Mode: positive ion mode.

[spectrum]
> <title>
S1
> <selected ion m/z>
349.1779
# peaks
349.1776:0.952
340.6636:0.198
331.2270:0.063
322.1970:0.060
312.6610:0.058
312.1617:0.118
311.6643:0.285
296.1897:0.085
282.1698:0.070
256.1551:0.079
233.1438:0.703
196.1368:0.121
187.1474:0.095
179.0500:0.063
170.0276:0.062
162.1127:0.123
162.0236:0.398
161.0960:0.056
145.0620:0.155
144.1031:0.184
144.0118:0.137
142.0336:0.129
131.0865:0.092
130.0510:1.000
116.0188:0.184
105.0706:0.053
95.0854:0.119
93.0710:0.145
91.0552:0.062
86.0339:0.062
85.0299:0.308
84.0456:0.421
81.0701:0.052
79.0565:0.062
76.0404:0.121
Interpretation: Tentative composition C18H30KO4+. This spectrum alone may not be enough to confirm it. Some main peaks are unassigned, so the spectrum may be mixed. It comes off at 348 s.

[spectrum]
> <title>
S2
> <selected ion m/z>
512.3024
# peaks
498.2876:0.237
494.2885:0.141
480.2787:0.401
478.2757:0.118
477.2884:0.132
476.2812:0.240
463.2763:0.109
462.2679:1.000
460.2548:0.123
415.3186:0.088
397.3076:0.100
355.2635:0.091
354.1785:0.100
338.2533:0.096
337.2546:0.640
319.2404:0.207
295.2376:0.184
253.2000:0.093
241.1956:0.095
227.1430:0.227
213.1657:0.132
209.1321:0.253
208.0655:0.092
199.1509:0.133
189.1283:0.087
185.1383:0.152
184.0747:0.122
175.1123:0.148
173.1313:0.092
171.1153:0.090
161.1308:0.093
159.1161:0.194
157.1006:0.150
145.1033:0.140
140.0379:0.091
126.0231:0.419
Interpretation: Tentative composition C27H46NO6S+. Likely class: Steroids and steroid derivatives. It comes off at 350 s.
Assigned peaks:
  480.2787 C26H42NO5S+ (loss of CH4O)
  478.2757 C27H42O5S+•
  463.2763 C26H41NO4S+•
  462.2679 C26H40NO4S+ (loss of CH6O2)
  460.2548 C26H38NO4S+ (loss of CH8O2)
  355.2635 C24H35O2+
  338.2533 C20H36NOS+
  337.2546 C24H33O+
  253.2000 C16H29S+
  241.1956 C18H25+
  213.1657 C16H21+
  208.0655 C7H14NO4S+
  189.1283 C13H17O+
  184.0747 C9H12O4+•
  175.1123 C12H15O+
  140.0379 C3H10NO3S+
  126.0231 C2H8NO3S+

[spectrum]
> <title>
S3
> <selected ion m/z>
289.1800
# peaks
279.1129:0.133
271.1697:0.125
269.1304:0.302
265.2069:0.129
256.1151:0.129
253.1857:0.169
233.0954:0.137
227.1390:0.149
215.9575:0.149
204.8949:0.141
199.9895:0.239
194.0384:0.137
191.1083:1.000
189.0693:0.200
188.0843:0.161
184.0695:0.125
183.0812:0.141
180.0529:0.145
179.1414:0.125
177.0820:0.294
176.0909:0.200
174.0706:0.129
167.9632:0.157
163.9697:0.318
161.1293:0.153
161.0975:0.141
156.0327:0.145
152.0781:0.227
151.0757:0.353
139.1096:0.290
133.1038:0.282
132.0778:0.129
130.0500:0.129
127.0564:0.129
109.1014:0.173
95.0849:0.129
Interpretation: The ion is C18H25O3+. Some main peaks are unassigned, so the spectrum may be mixed. It comes off at 352 s.

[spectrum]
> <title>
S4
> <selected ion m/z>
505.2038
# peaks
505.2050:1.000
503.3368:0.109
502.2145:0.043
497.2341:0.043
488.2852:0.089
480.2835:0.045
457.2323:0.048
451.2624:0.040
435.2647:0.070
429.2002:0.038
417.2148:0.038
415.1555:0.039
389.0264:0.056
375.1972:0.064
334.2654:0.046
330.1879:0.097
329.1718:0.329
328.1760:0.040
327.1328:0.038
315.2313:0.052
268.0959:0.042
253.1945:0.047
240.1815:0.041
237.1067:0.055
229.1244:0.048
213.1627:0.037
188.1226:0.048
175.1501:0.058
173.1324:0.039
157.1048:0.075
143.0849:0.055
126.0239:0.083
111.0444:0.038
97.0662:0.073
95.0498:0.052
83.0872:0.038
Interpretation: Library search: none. No formula scored well. Mass differences fit C6H8O6 to 329.1718. Low-mass fragments fit 97.0662 C6H9O+, 95.0498 C6H7O+. It comes off at 352 s.

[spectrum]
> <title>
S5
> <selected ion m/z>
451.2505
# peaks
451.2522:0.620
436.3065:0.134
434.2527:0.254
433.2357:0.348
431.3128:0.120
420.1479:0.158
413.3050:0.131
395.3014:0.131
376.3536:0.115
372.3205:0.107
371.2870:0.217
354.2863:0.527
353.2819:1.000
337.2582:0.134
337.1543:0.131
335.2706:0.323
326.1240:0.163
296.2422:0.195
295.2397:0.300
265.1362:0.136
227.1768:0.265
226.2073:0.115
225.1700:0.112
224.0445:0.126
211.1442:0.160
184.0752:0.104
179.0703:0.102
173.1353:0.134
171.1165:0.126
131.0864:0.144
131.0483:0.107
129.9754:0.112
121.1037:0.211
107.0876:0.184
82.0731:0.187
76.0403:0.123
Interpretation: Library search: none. No formula scored well. Mass differences fit HPO3 to 371.2870. Low-mass fragments fit 131.0864 C10H11+, 76.0403 C2H6NO2+. It comes off at 356 s.

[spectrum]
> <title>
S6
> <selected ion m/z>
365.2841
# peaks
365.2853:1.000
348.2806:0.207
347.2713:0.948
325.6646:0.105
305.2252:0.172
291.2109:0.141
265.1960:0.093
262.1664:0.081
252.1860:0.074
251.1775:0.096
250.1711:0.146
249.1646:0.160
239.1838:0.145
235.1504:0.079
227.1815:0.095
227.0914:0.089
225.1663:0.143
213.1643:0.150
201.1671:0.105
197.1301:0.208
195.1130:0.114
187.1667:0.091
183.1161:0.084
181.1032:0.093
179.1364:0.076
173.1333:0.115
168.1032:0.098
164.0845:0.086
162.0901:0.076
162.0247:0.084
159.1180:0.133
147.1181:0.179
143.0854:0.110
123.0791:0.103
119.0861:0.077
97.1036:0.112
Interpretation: The ion is C26H37O+. May be an in-source fragment. It comes off at 359 s.

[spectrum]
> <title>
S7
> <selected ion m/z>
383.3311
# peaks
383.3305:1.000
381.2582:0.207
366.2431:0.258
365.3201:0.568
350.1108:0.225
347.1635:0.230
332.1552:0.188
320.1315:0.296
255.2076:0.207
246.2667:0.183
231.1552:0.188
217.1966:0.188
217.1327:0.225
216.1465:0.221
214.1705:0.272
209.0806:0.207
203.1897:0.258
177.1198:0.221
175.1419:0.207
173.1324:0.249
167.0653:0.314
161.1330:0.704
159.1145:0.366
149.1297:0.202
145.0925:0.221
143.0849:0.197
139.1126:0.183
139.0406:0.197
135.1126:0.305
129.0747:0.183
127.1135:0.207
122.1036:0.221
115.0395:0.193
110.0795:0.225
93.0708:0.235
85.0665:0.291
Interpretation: Tentative composition C27H43O+. Some main peaks are unassigned, so the spectrum may be mixed. It comes off at 393 s.

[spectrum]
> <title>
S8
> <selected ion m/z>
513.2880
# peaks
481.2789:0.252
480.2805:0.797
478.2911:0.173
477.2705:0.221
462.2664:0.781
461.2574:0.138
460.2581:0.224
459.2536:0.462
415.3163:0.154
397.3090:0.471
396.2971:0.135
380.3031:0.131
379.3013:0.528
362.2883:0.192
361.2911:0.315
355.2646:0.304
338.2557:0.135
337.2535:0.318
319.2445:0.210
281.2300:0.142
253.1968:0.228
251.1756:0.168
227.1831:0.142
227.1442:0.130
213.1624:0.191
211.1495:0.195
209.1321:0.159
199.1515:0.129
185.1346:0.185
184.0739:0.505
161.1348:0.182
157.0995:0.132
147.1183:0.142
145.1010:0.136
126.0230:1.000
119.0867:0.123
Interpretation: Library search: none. No formula scored well. Mass differences fit 2 H2O to 477.2705. Low-mass fragments fit 147.1183 C11H15+, 119.0867 C9H11+. It comes off at 394 s.

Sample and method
Organism: Mus musculus
MS platform: maXis 4G
Preparation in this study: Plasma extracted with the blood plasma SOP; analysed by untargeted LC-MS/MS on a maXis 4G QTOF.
Group: germ-free mouse
Dataset: Nobel twin study blood plasma
Accession: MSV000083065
